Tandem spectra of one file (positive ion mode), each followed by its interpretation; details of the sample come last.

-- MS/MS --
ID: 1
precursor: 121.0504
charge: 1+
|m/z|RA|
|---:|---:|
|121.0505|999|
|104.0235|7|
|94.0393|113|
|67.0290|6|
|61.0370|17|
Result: [M+H]+ of C5H4N4; a weak lead is Purine, c1ncc2nc[nH]c2n1 or something close to it. Retention time: 31.0 min.
Structure candidates for C5H4N4 [M+H]+, most likely first: Purine, c1ncc2nc[nH]c2n1: 34% | 2-(1H-azirin-2-yl)-1,3,5-triazine, C1=C(c2ncncn2)N1: 11% | 2,4,7,8-tetrazabicyclo[4.2.1]nona-1(8),2,4,6(9)-tetraene, C1=NC=Nc2cc1[nH]n2: 4% | 1H-pyrrolo[2,3-d]imidazol-5-imine, N=C1C=c2[nH]cnc2=N1: 4% | something else: 47%
Assigned peaks: 67.0290 C3H3N2+ (C2H2N2 lost) | 94.0393 C4H4N3+ (HCN lost) | 121.0505 C5H5N4+ (precursor)

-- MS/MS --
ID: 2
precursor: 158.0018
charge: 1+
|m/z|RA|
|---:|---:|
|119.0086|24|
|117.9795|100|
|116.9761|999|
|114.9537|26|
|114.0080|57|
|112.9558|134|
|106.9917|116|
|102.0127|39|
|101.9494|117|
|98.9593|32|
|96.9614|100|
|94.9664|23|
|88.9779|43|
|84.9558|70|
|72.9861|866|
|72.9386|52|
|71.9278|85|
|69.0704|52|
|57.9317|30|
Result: Likely inorganic or metal-containing ion. Retention time: 31.2 min.

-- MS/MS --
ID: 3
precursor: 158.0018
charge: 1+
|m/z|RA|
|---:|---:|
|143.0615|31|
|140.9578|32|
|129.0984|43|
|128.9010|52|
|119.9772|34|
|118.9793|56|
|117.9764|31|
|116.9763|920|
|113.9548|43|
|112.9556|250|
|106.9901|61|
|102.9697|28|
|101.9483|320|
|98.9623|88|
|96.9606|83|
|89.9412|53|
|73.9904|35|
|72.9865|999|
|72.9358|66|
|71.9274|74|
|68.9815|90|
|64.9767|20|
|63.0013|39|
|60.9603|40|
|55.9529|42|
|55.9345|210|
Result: Likely inorganic or metal-containing ion. Retention time: 30.6 min.

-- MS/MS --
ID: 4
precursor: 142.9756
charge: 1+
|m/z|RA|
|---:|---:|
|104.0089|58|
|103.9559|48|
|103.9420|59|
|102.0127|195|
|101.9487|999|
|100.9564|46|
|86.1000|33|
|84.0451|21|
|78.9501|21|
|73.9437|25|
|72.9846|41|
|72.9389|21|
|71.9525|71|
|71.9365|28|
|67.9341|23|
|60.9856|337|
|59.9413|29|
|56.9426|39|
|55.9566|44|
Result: Likely inorganic or metal-containing ion. Retention time: 31.7 min.

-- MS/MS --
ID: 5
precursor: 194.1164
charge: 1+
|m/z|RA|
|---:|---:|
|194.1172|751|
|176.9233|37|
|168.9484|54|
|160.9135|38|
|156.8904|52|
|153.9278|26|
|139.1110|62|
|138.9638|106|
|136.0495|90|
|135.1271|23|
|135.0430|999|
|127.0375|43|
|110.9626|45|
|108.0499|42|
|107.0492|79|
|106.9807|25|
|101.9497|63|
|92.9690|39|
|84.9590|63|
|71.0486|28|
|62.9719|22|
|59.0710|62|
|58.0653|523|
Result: Precursor loses C3H9N to 135.0430. Small ions: 58.0653 C3H8N+. Retention time: 31.8 min.

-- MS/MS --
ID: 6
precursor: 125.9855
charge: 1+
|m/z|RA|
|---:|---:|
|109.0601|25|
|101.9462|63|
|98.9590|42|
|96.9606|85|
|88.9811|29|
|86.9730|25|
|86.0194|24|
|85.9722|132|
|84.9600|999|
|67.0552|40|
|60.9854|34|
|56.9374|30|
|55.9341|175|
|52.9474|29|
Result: Likely inorganic or metal-containing ion. Retention time: 31.2 min.

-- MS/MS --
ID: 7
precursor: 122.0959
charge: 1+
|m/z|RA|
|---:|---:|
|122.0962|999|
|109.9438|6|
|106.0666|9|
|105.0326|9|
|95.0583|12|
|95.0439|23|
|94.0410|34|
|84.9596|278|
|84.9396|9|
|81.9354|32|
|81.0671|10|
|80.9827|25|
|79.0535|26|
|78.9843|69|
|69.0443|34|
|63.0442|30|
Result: Ion formula probably C8H12N+. Retention time: 31.5 min.

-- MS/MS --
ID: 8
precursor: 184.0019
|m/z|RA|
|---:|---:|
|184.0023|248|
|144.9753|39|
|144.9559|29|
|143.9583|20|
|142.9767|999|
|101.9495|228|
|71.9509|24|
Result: Likely inorganic or metal-containing ion. Retention time: 30.4 min.

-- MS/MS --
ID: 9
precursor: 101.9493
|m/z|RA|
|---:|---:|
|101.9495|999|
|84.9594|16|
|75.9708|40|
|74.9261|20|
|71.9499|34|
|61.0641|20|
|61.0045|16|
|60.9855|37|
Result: Likely inorganic or metal-containing ion. Retention time: 30.8 min.

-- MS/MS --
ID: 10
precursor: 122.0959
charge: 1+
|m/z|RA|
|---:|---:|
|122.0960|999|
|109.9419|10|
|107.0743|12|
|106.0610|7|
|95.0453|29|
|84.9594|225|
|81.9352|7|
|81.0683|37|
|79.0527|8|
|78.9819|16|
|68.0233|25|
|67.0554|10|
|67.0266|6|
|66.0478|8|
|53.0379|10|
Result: Ion formula probably C8H12N+. Retention time: 30.4 min.

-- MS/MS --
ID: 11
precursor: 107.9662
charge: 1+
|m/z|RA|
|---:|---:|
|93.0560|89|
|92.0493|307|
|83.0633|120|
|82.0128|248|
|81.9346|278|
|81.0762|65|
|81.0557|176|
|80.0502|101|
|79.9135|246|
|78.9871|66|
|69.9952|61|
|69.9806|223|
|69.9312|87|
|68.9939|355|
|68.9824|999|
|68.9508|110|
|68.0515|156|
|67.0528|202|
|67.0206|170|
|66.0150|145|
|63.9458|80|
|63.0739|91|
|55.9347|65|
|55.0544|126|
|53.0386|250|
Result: No annotation. Retention time: 30.8 min.

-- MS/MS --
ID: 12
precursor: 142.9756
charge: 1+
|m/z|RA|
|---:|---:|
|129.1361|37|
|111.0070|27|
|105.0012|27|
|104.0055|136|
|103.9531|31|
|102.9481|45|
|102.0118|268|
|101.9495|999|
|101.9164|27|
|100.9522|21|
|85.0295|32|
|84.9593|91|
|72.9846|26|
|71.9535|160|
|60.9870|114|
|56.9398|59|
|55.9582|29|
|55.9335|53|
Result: Likely inorganic or metal-containing ion. Retention time: 30.1 min.

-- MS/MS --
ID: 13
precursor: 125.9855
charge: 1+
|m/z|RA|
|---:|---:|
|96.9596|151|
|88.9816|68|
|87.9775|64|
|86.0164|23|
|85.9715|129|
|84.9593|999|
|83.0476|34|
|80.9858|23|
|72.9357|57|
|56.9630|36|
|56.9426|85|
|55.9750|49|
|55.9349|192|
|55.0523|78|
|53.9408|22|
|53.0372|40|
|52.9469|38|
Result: Likely inorganic or metal-containing ion. Retention time: 31.7 min.

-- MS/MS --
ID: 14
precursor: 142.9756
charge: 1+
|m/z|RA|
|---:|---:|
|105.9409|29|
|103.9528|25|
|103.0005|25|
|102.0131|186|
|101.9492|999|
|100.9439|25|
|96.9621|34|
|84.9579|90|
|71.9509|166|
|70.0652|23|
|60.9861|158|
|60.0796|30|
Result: Likely inorganic or metal-containing ion. Retention time: 29.6 min.

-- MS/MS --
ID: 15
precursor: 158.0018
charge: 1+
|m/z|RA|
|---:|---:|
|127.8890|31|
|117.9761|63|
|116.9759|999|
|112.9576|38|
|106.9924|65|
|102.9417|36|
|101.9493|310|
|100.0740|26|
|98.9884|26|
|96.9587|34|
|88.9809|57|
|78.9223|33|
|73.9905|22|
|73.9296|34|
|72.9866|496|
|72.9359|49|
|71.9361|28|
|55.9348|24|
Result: Likely inorganic or metal-containing ion. Retention time: 29.6 min.

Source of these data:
Species named by the depositors: Homo sapiens
Mass spectrometer: 6545 Q-TOF LC/MS
Preparation in this study: 5 million A549 cells extracted with cold methanol/water, lyophilized, redissolved in acetonitrile/water; Agilent 1290 UHPLC with Poroshell 120 SB-C18 column, Agilent 6545 Q-TOF.
Title: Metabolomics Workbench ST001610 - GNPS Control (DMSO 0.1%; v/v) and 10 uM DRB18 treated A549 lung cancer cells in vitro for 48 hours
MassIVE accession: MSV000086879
